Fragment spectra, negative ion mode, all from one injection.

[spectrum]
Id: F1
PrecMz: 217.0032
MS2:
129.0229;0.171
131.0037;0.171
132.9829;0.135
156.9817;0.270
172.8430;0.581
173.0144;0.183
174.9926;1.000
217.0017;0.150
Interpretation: Reads as inorganic or metal-containing ion. A better scan would help confirm this. (p = 0.78). Eluted at 42 s.

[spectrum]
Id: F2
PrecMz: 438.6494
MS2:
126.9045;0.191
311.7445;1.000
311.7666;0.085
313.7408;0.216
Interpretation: Reads as inorganic or metal-containing ion. A better scan would help confirm this. (p = 0.78). Eluted at 43 s.

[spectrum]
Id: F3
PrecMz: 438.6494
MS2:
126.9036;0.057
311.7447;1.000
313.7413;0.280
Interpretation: Reads as inorganic or metal-containing ion. A better scan would help confirm this. (p = 0.78). Eluted at 44 s.

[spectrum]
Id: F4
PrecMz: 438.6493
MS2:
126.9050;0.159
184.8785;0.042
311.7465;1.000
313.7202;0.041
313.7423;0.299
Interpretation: Reads as inorganic or metal-containing ion. A better scan would help confirm this. (p = 0.78). Eluted at 45 s.

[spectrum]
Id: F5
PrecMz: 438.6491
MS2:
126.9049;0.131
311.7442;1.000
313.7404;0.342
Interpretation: Reads as inorganic or metal-containing ion. A better scan would help confirm this. (p = 0.78). Eluted at 47 s.

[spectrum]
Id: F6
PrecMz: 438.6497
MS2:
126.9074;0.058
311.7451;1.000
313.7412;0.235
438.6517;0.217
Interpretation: Reads as inorganic or metal-containing ion. A better scan would help confirm this. (p = 0.78). Eluted at 48 s.

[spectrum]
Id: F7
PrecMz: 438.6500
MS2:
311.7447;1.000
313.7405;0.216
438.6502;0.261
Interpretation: Reads as inorganic or metal-containing ion. A better scan would help confirm this. (p = 0.78). Eluted at 49 s.

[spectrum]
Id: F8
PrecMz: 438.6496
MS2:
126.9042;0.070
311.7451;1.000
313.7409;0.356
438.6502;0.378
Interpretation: Reads as inorganic or metal-containing ion. A better scan would help confirm this. (p = 0.78). Eluted at 50 s.

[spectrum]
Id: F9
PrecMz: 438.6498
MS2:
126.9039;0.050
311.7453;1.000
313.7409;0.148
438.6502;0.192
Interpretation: Reads as inorganic or metal-containing ion. A better scan would help confirm this. (p = 0.78). Eluted at 51 s.

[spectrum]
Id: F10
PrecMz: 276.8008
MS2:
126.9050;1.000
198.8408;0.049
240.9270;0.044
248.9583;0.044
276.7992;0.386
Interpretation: Reads as inorganic or metal-containing ion. A better scan would help confirm this. (p = 0.77). Eluted at 51 s.

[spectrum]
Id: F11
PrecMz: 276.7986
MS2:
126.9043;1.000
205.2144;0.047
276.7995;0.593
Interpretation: Reads as inorganic or metal-containing ion. A better scan would help confirm this. (p = 0.78). Eluted at 54 s.

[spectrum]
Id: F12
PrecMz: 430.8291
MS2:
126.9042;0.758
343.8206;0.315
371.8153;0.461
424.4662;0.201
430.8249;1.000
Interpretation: Reads as inorganic or metal-containing ion. (p = 0.80). Eluted at 297 s.

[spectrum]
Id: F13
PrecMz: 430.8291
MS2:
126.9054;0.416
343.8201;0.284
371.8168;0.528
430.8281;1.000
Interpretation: Reads as inorganic or metal-containing ion. (p = 0.80). Eluted at 299 s.

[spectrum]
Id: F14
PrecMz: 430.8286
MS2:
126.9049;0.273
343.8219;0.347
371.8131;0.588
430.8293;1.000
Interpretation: Reads as inorganic or metal-containing ion. (p = 0.80). Eluted at 300 s.

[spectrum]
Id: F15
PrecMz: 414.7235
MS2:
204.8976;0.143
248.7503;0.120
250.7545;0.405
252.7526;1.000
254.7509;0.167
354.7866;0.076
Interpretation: Reads as inorganic or metal-containing ion. (p = 0.80). Eluted at 307 s.

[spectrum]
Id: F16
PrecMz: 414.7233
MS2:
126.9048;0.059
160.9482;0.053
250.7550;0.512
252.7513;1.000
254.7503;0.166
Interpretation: Reads as inorganic or metal-containing ion. (p = 0.80). Eluted at 308 s.

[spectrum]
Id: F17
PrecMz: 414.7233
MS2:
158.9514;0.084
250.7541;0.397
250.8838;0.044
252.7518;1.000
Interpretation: Reads as inorganic or metal-containing ion. (p = 0.80). Eluted at 309 s.

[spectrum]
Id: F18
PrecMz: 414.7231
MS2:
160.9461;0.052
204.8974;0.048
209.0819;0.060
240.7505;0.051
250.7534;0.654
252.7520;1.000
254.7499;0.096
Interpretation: Reads as inorganic or metal-containing ion. (p = 0.80). Eluted at 310 s.

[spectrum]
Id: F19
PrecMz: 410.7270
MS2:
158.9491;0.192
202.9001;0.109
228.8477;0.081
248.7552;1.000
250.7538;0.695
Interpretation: Reads as inorganic or metal-containing ion. (p = 0.80). Eluted at 312 s.

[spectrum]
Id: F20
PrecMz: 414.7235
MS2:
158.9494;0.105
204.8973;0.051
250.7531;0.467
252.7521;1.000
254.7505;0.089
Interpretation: Reads as inorganic or metal-containing ion. (p = 0.80). Eluted at 313 s.

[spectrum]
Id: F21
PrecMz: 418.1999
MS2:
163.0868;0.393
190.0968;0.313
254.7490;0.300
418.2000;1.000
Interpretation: Ion C22H24N7O2-, likely [M-H]- of C22H25N7O2; structure open. A better scan would help confirm this. (p = 0.71). Eluted at 319 s.
Annotated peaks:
  190.0968 C8H10N6-•
  418.2000 C22H24N7O2- precursor
Candidates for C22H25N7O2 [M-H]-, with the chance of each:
  Cn1cc(-c2[nH]c3cc(NC(=O)C(N)C4CCCCC4)cc4c3c2C=NNC4=O)cn1, p=28%
  none of these, p=72%

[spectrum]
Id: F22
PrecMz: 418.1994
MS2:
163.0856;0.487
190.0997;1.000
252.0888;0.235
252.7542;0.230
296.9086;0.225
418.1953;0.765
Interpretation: Formula candidates: C19H33NO7P- (score 0.25, explains 70%); C21H28N3O6- (score 0.16, explains 70%). Eluted at 320 s.

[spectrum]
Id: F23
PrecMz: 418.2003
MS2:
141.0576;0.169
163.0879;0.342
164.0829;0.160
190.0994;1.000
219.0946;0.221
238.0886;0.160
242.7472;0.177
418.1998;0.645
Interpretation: Ion C22H24N7O2-, likely [M-H]- of C22H25N7O2; structure open. A better scan would help confirm this. (p = 0.71). Eluted at 321 s.
Annotated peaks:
  141.0576 C10H7N-•
  163.0879 C9H11N2O-
  164.0829 C8H10N3O-
  190.0994 C10H12N3O-
  418.1998 C22H24N7O2- precursor
Candidates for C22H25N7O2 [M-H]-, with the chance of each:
  Cn1cc(-c2[nH]c3cc(NC(=O)C(N)C4CCCCC4)cc4c3c2C=NNC4=O)cn1, p=28%
  none of these, p=72%

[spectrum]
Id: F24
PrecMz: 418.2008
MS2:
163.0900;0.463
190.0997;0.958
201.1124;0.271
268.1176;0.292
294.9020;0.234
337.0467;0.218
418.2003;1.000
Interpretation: Ion formula probably C22H24N7O2-. A better scan would help confirm this. Eluted at 323 s.

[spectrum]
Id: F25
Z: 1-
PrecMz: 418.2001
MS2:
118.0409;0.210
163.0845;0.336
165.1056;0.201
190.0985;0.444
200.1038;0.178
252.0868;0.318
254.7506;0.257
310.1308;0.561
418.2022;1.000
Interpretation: Ion C22H24N7O2-, likely [M-H]- of C22H25N7O2; structure open. (p = 0.71). Eluted at 325 s.
Annotated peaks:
  118.0409 C6H4N3-
  190.0985 C10H12N3O-
  200.1038 C6H12N6O2-•
  310.1308 C16H16N5O2-
  418.2022 C22H24N7O2- precursor

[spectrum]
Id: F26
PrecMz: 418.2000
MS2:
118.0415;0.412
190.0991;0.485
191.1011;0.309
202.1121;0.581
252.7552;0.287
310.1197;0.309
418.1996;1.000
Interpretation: Ion formula probably C22H24N7O2-. A better scan would help confirm this. (p = 0.83). Eluted at 328 s.
Annotated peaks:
  118.0415 C6H4N3-
  190.0991 C10H12N3O-
  202.1121 C12H14N2O-•
  310.1197 C15H14N6O2-•
  418.1996 C22H24N7O2- precursor
Candidates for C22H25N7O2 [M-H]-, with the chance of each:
  Cn1cc(-c2[nH]c3cc(NC(=O)C(N)C4CCCCC4)cc4c3c2C=NNC4=O)cn1, p=24%
  Cc1n[nH]c(C)c1Cc1c(C(=O)N2CCC(c3ccnc4ccnn34)CC2)noc1C, p=3%
  none of these, p=73%

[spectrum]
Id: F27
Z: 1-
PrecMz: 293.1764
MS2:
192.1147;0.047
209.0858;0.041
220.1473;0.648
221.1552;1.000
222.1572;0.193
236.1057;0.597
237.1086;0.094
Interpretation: [M-H]- of C17H26O4; a weak lead is CC(C)(C)C1=CC(O)(CCC(=O)O)C=C(C(C)(C)C)C1=O or something close to it. (p = 0.51). Eluted at 330 s.
Annotated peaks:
  220.1473 C14H20O2-•
  221.1552 C14H21O2- loss of C3H4O2
  236.1057 C13H16O4-•
Candidates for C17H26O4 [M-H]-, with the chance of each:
  CC(C)(C)C1=CC(O)(CCC(=O)O)C=C(C(C)(C)C)C1=O, p=44%
  2-(3,5-ditert-butyl-4-hydroxyphenoxy)propanoic acid, CC(Oc1cc(C(C)(C)C)c(O)c(C(C)(C)C)c1)C(=O)O, p=10%
  none of these, p=46%

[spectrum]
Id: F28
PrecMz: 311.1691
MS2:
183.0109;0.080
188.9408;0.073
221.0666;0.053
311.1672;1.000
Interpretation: Composition C17H27O3S-; not identified further. A better scan would help confirm this. Eluted at 413 s.

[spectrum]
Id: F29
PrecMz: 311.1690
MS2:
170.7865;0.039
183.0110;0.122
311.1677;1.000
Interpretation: Composition C17H27O3S-; not identified further. A better scan would help confirm this. Eluted at 415 s.

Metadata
Organism or sample type: Asparagopsis taxiformis
Acquired on: Bruker timsTOF
Sampling year: 2022
Time: Summer
Material: gametophyte thalli
Run details: sample source: sample; temp: 29; site: Shikmona
Title: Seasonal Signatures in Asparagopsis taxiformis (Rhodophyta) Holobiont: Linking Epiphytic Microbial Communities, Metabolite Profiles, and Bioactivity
